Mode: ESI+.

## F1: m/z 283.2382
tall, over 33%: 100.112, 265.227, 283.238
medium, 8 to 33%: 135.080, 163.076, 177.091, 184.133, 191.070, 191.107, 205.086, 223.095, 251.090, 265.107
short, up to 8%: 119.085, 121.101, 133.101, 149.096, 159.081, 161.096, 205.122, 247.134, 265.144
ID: Likely formula C16H30N2O2 ([M+H]+, ion C16H31N2O2+). This scan alone may not settle the call. Confidence 0.80. RT = 328 s.
Assigned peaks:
- m/z 283.238 precursor
- m/z 265.227 C16H29N2O+ (loss of H2O)
- m/z 184.133 C10H18NO2+ (loss of C6H13N)
- m/z 149.096 C10H13O+
- m/z 135.080 C9H11O+
- m/z 133.101 C10H13+
- m/z 121.101 C9H13+
- m/z 119.085 C9H11+
- m/z 100.112 C6H14N+
Chance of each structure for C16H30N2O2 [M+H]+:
- 1,8-diazacyclooctadecane-9,18-dione, O=C1CCCCCCCCC(=O)NCCCCCCN1 0.41
- none of these 0.59

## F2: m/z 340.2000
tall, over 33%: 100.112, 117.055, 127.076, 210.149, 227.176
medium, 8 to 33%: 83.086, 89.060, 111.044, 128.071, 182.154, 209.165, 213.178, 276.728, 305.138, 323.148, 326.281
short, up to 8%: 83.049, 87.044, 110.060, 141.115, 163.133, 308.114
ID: By mass alone: 163.133 C8H19O3+, 128.071 C6H10NO2+, 127.076 C7H11O2+, 117.055 C5H9O3+, 111.044 C6H7O2+, 110.060 C6H8NO+, 100.112 C6H14N+, 89.060 C4H9O2+, 87.044 C4H7O2+, 83.086 C6H11+, 83.049 C5H7O+. No confident formula. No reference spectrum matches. RT = 324 s

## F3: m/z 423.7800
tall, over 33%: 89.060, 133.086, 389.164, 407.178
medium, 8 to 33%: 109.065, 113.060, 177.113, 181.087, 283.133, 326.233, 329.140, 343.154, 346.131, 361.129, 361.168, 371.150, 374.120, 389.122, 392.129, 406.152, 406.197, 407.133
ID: By mass alone: 133.086 C6H13O3+, 113.060 C6H9O2+, 109.065 C7H9O+, 89.060 C4H9O2+. No confident formula. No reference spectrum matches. RT = 313 s

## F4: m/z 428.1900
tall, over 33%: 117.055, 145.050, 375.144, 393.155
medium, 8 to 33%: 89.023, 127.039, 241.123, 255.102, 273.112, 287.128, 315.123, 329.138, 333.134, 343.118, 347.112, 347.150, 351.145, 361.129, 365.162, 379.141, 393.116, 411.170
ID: Likely formula C20H26O9 ([M+NH4]+, ion C20H30NO9+). Confidence 0.87. RT = 309 s.
Assigned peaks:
- m/z 393.155 C20H25O8+ (loss of H2O + NH3)
- m/z 379.141 C19H23O8+ (loss of CH7NO)
- m/z 375.144 C20H23O7+ (loss of 2 H2O + NH3)
- m/z 361.129 C19H21O7+ (loss of CH9NO2)
- m/z 351.145 C18H23O7+ (loss of C2H7NO2)
- m/z 347.150 C19H23O6+ (loss of CH7NO3)
- m/z 347.112 C18H19O7+ (loss of C2H11NO2)
- m/z 343.118 C19H19O6+ (loss of CH11NO3)
- m/z 333.134 C18H21O6+ (loss of C2H9NO3)
- m/z 329.138 C19H21O5+ (loss of CH9NO4)
- m/z 315.123 C18H19O5+
- m/z 287.128 C17H19O4+
- m/z 145.050 C6H9O4+
- m/z 127.039 C6H7O3+
- m/z 117.055 C5H9O3+
- m/z 89.023 C3H5O3+

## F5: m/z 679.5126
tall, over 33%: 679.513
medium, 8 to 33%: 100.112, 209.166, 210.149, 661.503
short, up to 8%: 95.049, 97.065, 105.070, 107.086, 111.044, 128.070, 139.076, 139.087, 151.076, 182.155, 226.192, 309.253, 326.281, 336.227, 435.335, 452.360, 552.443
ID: Tentatively O=C1CCCCC(=O)NCCCCCCNC(=O)CCCCC(=O)NCCCCCCNC(=O)CCCCC(=O)NCCCCCCN1 or a related isomer (C36H66N6O6, [M+H]+). Confidence 0.51. RT = 326 s.
Assigned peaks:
- m/z 679.513 precursor
- m/z 661.503 C36H65N6O5+ (loss of H2O)
- m/z 452.360 C24H46N5O3+
- m/z 435.335 C24H43N4O3+
- m/z 326.281 C18H36N3O2+
- m/z 226.192 C12H24N3O+
- m/z 210.149 C12H20NO2+
- m/z 209.166 C12H21N2O+
- m/z 182.155 C11H20NO+
- m/z 151.076 C9H11O2+
- m/z 139.087 C7H11N2O+
- m/z 139.076 C8H11O2+
- m/z 128.070 C6H10NO2+
- m/z 111.044 C6H7O2+
- m/z 107.086 C8H11+
- m/z 105.070 C8H9+
- m/z 100.112 C6H14N+
- m/z 97.065 C6H9O+
- m/z 95.049 C6H7O+
Chance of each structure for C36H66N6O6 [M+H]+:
- O=C1CCCCC(=O)NCCCCCCNC(=O)CCCCC(=O)NCCCCCCNC(=O)CCCCC(=O)NCCCCCCN1 0.35
- none of these 0.65

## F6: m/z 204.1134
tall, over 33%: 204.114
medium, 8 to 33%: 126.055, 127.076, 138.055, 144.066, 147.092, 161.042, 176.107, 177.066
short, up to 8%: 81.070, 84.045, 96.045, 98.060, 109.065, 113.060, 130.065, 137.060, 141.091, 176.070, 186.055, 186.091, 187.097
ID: By mass alone: 147.092 C9H11N2+, 141.091 C8H13O2+, 130.065 C9H8N+, 127.076 C7H11O2+, 109.065 C7H9O+, 98.060 C5H8NO+, 96.045 C5H6NO+, 84.045 C4H6NO+, 81.070 C6H9+. No confident formula. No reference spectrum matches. RT = 321 s

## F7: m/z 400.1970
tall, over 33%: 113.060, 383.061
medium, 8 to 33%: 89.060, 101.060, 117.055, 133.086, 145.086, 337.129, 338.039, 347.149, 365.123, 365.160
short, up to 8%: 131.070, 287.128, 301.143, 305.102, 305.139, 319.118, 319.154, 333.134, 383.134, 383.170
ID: Likely formula C19H26O8 ([M+NH4]+, ion C19H30NO8+). This scan alone may not settle the call. Confidence 0.91. RT = 308 s.
Assigned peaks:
- m/z 383.170 C19H27O8+ (loss of NH3)
- m/z 365.160 C19H25O7+ (loss of H2O + NH3)
- m/z 347.149 C19H23O6+ (loss of 2 H2O + NH3)
- m/z 337.129 C17H21O7+ (loss of C2H9NO)
- m/z 333.134 C18H21O6+ (loss of CH9NO2)
- m/z 319.154 C18H23O5+ (loss of CH7NO3)
- m/z 319.118 C17H19O6+ (loss of C2H11NO2)
- m/z 305.139 C17H21O5+ (loss of C2H9NO3)
- m/z 305.102 C16H17O6+ (loss of C3H13NO2)
- m/z 301.143 C18H21O4+ (loss of CH9NO4)
- m/z 287.128 C17H19O4+
- m/z 145.086 C7H13O3+
- m/z 133.086 C6H13O3+
- m/z 131.070 C6H11O3+
- m/z 117.055 C5H9O3+
- m/z 113.060 C6H9O2+
- m/z 101.060 C5H9O2+
- m/z 89.060 C4H9O2+

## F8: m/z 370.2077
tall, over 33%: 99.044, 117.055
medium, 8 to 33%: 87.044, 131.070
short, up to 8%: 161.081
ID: Tentatively COC(=O)CCOCCOCCOCCOCCOCCC(=O)O or a related isomer (C15H28O9, [M+NH4]+). Class: Carboxylic acids and derivatives. Confidence 0.51. RT = 311 s.
Assigned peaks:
- m/z 161.081 C7H13O4+
- m/z 131.070 C6H11O3+
- m/z 117.055 C5H9O3+
- m/z 99.044 C5H7O2+
- m/z 87.044 C4H7O2+
Chance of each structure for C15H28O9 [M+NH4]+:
- COC(=O)CCOCCOCCOCCOCCOCCC(=O)O 0.36
- COC(=O)CCOCCOCCOCCOCCOCC(=O)OC 0.16
- none of these 0.48

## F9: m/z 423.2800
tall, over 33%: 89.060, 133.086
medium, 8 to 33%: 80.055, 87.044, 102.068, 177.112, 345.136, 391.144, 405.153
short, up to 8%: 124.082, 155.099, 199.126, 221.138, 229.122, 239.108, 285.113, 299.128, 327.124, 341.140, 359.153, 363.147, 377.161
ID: By mass alone: 133.086 C6H13O3+, 89.060 C4H9O2+, 87.044 C4H7O2+. No confident formula. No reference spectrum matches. RT = 312 s

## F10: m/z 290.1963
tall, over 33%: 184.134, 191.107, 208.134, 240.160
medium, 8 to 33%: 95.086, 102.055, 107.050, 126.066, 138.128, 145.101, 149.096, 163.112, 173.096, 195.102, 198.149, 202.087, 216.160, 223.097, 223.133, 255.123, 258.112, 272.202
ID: Likely formula C14H27NO5 ([M+H]+, ion C14H28NO5+). Confidence 0.84. RT = 312 s.
Assigned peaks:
- m/z 240.160 C13H22NO3+ (loss of CH6O2)
- m/z 223.133 C13H19O3+ (loss of CH9NO2)
- m/z 216.160 C11H22NO3+ (loss of C3H6O2)
- m/z 208.134 C12H18NO2+ (loss of C2H10O3)
- m/z 198.149 C11H20NO2+ (loss of C3H8O3)
- m/z 195.102 C11H15O3+ (loss of C3H13NO2)
- m/z 191.107 C12H15O2+ (loss of C2H13NO3)
- m/z 184.134 C10H18NO2+
- m/z 173.096 C12H13O+
- m/z 163.112 C11H15O+
- m/z 149.096 C10H13O+
- m/z 145.101 C11H13+
- m/z 138.128 C9H16N+
- m/z 107.050 C7H7O+
- m/z 102.055 C4H8NO2+
- m/z 95.086 C7H11+

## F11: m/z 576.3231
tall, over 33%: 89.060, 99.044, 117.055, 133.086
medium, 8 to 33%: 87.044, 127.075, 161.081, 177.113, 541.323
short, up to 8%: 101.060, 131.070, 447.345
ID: Likely formula C24H46O14 ([M+NH4]+, ion C24H50NO14+). Confidence 0.78. RT = 318 s.
Assigned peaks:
- m/z 177.113 C8H17O4+
- m/z 161.081 C7H13O4+
- m/z 133.086 C6H13O3+
- m/z 131.070 C6H11O3+
- m/z 127.075 C7H11O2+
- m/z 117.055 C5H9O3+
- m/z 101.060 C5H9O2+
- m/z 99.044 C5H7O2+
- m/z 89.060 C4H9O2+
- m/z 87.044 C4H7O2+
Chance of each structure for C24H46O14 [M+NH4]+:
- O=C(O)CCOCCOCCOCCOCCOCCOCCOCCOCCOCCOCCC(=O)O 0.37
- none of these 0.63

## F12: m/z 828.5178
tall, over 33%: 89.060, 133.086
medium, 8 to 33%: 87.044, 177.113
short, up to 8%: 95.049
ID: [M+NH4]+ of C36H74O19; best candidate, uncertain: OCCOCCOCCOCCOCCOCCOCCOCCOCCOCCOCCOCCOCCOCCOCCOCCOCCOCCO. Class: Organooxygen compounds. Confidence 0.69. RT = 313 s.
Assigned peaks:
- m/z 177.113 C8H17O4+
- m/z 133.086 C6H13O3+
- m/z 95.049 C6H7O+
- m/z 89.060 C4H9O2+
- m/z 87.044 C4H7O2+
Chance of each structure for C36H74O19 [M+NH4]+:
- OCCOCCOCCOCCOCCOCCOCCOCCOCCOCCOCCOCCOCCOCCOCCOCCOCCOCCO 0.69
- none of these 0.31

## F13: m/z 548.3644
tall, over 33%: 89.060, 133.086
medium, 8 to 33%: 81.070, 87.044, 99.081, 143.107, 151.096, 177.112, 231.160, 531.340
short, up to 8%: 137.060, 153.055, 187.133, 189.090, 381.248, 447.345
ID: Likely formula C24H50O12 ([M+NH4]+, ion C24H54NO12+). Confidence 0.89. RT = 319 s.
Assigned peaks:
- m/z 531.340 C24H51O12+ (loss of NH3)
- m/z 231.160 C12H23O4+
- m/z 189.090 C12H13O2+
- m/z 187.133 C10H19O3+
- m/z 177.112 C8H17O4+
- m/z 153.055 C8H9O3+
- m/z 151.096 C6H15O4+
- m/z 143.107 C8H15O2+
- m/z 137.060 C8H9O2+
- m/z 133.086 C6H13O3+
- m/z 99.081 C6H11O+
- m/z 89.060 C4H9O2+
- m/z 87.044 C4H7O2+
- m/z 81.070 C6H9+
Chance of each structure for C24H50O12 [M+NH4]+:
- CCC(COCCOCCOCCO)(COCCOCCOCCO)COCCOCCOCCO 0.11
- CCC(O)COCCOCCOCCOCCOCCOCCOCCOCCOCCOCCO 0.05
- OCCOCCOCCOCCOCCOCCCCC(O)COCCOCCOCCOCCO (in silico) 0.04
- OCCOCCOCCOCCOCCOCCCCOCCOCCOCCOCCOCCO (in silico) 0.03
- none of these 0.77

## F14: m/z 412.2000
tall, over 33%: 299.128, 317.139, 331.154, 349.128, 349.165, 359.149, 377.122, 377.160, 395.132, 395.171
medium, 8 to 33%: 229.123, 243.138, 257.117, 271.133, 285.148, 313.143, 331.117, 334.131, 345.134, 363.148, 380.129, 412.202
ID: No confident formula. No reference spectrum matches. RT = 321 s

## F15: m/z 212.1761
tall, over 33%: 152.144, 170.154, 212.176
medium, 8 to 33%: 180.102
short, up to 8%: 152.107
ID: Likely formula C11H21N3O ([M+H]+, ion C11H22N3O+). Confidence 0.80. RT = 315 s.
Assigned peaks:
- m/z 212.176 precursor
- m/z 170.154 C10H20NO+ (loss of CH2N2)
- m/z 152.144 C10H18N+ (loss of CH4N2O)
- m/z 152.107 C9H14NO+ (loss of C2H8N2)

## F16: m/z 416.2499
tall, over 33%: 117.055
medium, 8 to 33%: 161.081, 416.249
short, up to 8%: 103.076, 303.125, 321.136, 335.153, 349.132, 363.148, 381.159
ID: Tentatively COC(=O)COCCOCCOCCOCCOCCOCCOCCO or a related isomer (C17H34O10, [M+NH4]+). This scan alone may not settle the call. Confidence 0.50. RT = 314 s.
Assigned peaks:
- m/z 416.249 precursor
- m/z 161.081 C7H13O4+
- m/z 117.055 C5H9O3+
- m/z 103.076 C5H11O2+
Chance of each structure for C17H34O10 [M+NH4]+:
- COC(=O)COCCOCCOCCOCCOCCOCCOCCO 0.31
- none of these 0.69

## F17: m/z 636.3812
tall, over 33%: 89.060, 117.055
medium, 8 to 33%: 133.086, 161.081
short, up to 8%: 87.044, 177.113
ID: [M+NH4]+ of C27H54O15, probably COC(=O)COCCOCCOCCOCCOCCOCCOCCOCCOCCOCCOCCOCCO. Class: Carboxylic acids and derivatives. Confidence 0.73. RT = 315 s.
Assigned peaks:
- m/z 177.113 C8H17O4+
- m/z 161.081 C7H13O4+
- m/z 133.086 C6H13O3+
- m/z 117.055 C5H9O3+
- m/z 89.060 C4H9O2+
- m/z 87.044 C4H7O2+
Chance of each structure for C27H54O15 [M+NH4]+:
- COC(=O)COCCOCCOCCOCCOCCOCCOCCOCCOCCOCCOCCOCCO 0.73
- O=C(O)CCOCCOCCOCCOCCOCCOCCOCCOCCOCCOCCOCCOCCO 0.06
- none of these 0.21

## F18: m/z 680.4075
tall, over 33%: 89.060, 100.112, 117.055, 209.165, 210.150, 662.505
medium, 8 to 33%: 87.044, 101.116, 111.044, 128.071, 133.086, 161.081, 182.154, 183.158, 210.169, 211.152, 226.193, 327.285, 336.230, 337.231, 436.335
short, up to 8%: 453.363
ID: Ion formula probably C29H62NO16+. Confidence 0.82. RT = 323 s.
Assigned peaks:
- m/z 210.150 C12H20NO2+
- m/z 182.154 C11H20NO+
- m/z 161.081 C7H13O4+
- m/z 133.086 C6H13O3+
- m/z 117.055 C5H9O3+
- m/z 111.044 C6H7O2+
- m/z 89.060 C4H9O2+
- m/z 87.044 C4H7O2+

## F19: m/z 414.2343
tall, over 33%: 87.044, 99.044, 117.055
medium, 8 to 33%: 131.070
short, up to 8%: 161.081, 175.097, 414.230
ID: Tentatively COC(=O)CCOCCOCCOCCOCCOCCOCC(=O)OC or a related isomer (C17H32O10, [M+NH4]+). Class: Carboxylic acids and derivatives. Confidence 0.51. RT = 324 s.
Assigned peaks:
- m/z 414.230 precursor
- m/z 175.097 C8H15O4+
- m/z 161.081 C7H13O4+
- m/z 131.070 C6H11O3+
- m/z 117.055 C5H9O3+
- m/z 99.044 C5H7O2+
- m/z 87.044 C4H7O2+
Chance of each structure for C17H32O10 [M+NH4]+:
- COC(=O)CCOCCOCCOCCOCCOCCOCCC(=O)O 0.22
- COC(=O)CCOCCOCCOCCOCCOCCOCC(=O)OC 0.10
- none of these 0.68

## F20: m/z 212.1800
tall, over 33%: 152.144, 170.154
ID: No confident formula. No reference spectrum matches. RT = 329 s

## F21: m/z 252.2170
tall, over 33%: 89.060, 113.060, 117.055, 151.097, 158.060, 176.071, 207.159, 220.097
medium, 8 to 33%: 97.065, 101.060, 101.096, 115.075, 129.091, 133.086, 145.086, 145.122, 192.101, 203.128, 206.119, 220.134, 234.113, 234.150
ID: Likely formula C12H26O4 ([M+NH4]+, ion C12H30NO4+). Class: Organooxygen compounds. This scan alone may not settle the call. Confidence 0.88. RT = 318 s.
Assigned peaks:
- m/z 207.159 C10H23O4+ (loss of C2H7N)
- m/z 151.097 C6H15O4+
- m/z 133.086 C6H13O3+
- m/z 129.091 C7H13O2+
- m/z 117.055 C5H9O3+
- m/z 115.075 C6H11O2+
- m/z 113.060 C6H9O2+
- m/z 101.096 C6H13O+
- m/z 101.060 C5H9O2+
- m/z 97.065 C6H9O+
- m/z 89.060 C4H9O2+

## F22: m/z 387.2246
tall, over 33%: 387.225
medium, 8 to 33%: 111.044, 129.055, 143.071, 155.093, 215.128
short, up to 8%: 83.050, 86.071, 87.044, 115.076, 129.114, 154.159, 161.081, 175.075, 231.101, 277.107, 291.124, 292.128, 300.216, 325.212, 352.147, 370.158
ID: By mass alone: 161.081 C7H13O4+, 154.159 C10H20N+, 143.071 C7H11O3+, 129.114 C5H13N4+, 129.055 C6H9O3+, 115.076 C6H11O2+, 111.044 C6H7O2+, 87.044 C4H7O2+, 86.071 C3H8N3+, 83.050 C5H7O+. Tentative formulas, best first: C17H31N4O6+ 0.12. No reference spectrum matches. RT = 325 s

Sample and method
Source given for the study: environmental samples
Instrument: Q Exactive
Study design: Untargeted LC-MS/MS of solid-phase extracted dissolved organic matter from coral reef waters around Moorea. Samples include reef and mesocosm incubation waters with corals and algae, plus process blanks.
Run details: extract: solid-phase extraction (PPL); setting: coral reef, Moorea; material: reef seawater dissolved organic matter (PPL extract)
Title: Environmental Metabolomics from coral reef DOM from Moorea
